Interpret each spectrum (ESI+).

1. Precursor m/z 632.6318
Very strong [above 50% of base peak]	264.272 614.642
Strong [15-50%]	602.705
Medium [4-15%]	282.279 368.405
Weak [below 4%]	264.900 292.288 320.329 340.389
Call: Ion formula probably C42H82NO2+. Some main peaks are unassigned, so the spectrum may be mixed. Eluted at 1537 s.

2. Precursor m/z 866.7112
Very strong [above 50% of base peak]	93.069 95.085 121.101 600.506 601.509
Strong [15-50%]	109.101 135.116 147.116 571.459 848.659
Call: Ion formula probably C55H94NO6+. What was isolated is the M+2 isotope of that ion. Confidence 0.67. Eluted at 1562 s.

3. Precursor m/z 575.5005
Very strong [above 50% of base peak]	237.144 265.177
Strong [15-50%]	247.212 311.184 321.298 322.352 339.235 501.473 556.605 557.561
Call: Ion formula probably C37H67O4+. A better scan would help confirm this. Eluted at 1543 s.

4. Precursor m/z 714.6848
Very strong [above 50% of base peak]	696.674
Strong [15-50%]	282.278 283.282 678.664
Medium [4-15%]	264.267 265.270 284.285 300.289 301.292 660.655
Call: Ion formula probably C44H90NO5+. What was isolated is the M+2 isotope of that ion. Eluted at 1536 s.

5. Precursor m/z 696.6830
Very strong [above 50% of base peak]	282.278 [C18H36NO+] 300.289 [C18H38NO2+] 678.675 [C44H88NO3+]
Strong [15-50%]	264.268 [C18H34N+] 318.299 [C18H40NO3+] 396.419 [C26H54NO+] 660.664 [C44H86NO2+] 679.677
Medium [4-15%]	265.252 [C18H33O+] 328.320 [C20H42NO2+]
Call: Tentatively the lipid Cer 44:0;O3 (C44H89NO4, [M+H]+). Confidence 0.58. Eluted at 1552 s.

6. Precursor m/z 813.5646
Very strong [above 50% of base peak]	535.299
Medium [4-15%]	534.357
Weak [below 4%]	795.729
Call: Ion formula probably C53H73N4O3+. A better scan would help confirm this. Eluted at 1558 s.

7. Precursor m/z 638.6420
Very strong [above 50% of base peak]	620.632 [C41H82NO2+]
Strong [15-50%]	284.294 [C18H38NO+]
Medium [4-15%]	266.283 [C18H36N+] 354.372 [C23H48NO+] 602.623 [C41H80NO+]
Weak [below 4%]	270.278 298.310 302.304 336.362 638.633
Call: Likely the lipid Cer 41:0;O2 (C41H83NO3, [M+H]+). Confidence 0.81. Eluted at 1530 s.

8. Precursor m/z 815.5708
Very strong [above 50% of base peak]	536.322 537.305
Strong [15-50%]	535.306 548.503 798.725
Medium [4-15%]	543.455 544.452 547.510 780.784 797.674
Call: Ion formula probably C53H73N4O3+. What was isolated is the M+2 isotope of that ion. Eluted at 1560 s.

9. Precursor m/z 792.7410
Very strong [above 50% of base peak]	374.377 [C26H48N+] 392.388 [C26H50NO+] 410.398 [C26H52NO2+] 774.731 [C50H96NO4+]
Strong [15-50%]	756.720 [C50H94NO3+]
Medium [4-15%]	362.377 [C25H48N+] 375.361 [C26H47O+] 378.372 [C25H48NO+] 424.376 [C26H50NO3+] 738.711 [C50H92NO2+]
Call: Tentatively the lipid Cer 50:2;O4 (C50H97NO5, [M+H]+). Confidence 0.69. Eluted at 1567 s.

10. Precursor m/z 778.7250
Very strong [above 50% of base peak]	378.372 [C25H48NO+] 760.716 [C49H94NO4+]
Strong [15-50%]	360.361 [C25H46N+] 374.377 [C26H48N+] 392.388 [C26H50NO+] 396.382 [C25H50NO2+] 410.398 [C26H52NO2+] 742.706 [C49H92NO3+]
Medium [4-15%]	348.362 [C24H46N+] 724.695 [C49H90NO2+]
Call: Tentatively the lipid Cer 49:2;O4 (C49H95NO5, [M+H]+). Confidence 0.65. Eluted at 1548 s.

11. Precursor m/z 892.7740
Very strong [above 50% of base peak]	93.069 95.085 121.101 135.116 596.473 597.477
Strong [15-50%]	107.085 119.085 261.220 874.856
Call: Small ions: 135.116 C10H15+, 121.101 C9H13+, 119.085 C9H11+, 107.085 C8H11+, 95.085 C7H11+, 93.069 C7H9+. No formula scored well. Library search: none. Eluted at 1552 s.

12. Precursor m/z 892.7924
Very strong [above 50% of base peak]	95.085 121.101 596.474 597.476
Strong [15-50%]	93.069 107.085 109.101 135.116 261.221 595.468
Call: Small ions: 135.116 C10H15+, 121.101 C9H13+, 109.101 C8H13+, 107.085 C8H11+, 95.085 C7H11+, 93.069 C7H9+. No formula scored well. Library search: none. Eluted at 1542 s.

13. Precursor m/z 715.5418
Very strong [above 50% of base peak]	715.543 [precursor]
Strong [15-50%]	187.075 [C12H11O2+] 227.106 [C15H15O2+] 696.667 697.671
Medium [4-15%]	95.085 [C7H11+] 109.101 [C8H13+] 121.101 [C9H13+] 149.132 [C11H17+] 225.090 [C15H13O2+]
Call: Ion formula probably C51H71O2+. Confidence 0.58. Eluted at 1530 s.

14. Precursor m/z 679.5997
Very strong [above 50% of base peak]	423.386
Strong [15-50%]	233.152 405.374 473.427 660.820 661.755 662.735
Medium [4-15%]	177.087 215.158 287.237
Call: Ion formula probably C46H79O3+. A better scan would help confirm this. Eluted at 1563 s.

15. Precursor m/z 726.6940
Very strong [above 50% of base peak]	282.278 [C18H36NO+] 310.310 [C20H40NO+] 690.674 [C45H88NO3+] 708.686 [C45H90NO4+]
Strong [15-50%]	264.268 [C18H34N+] 265.252 [C18H33O+] 292.299 [C20H38N+] 296.294 [C19H38NO+] 300.289 [C18H38NO2+] 328.320 [C20H42NO2+]
Call: Likely the lipid Cer 45:0;O4 (C45H91NO5, [M+H]+). Confidence 0.89. Eluted at 1556 s.

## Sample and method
Source given for the study: soil microbial community
Mass spectrometer: LTQ Orbitrap Velos Pro
Method: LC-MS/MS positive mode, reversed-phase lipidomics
Material: arid grassland soil
Treatment: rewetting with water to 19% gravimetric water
Time: 90 min after wet-up
Project: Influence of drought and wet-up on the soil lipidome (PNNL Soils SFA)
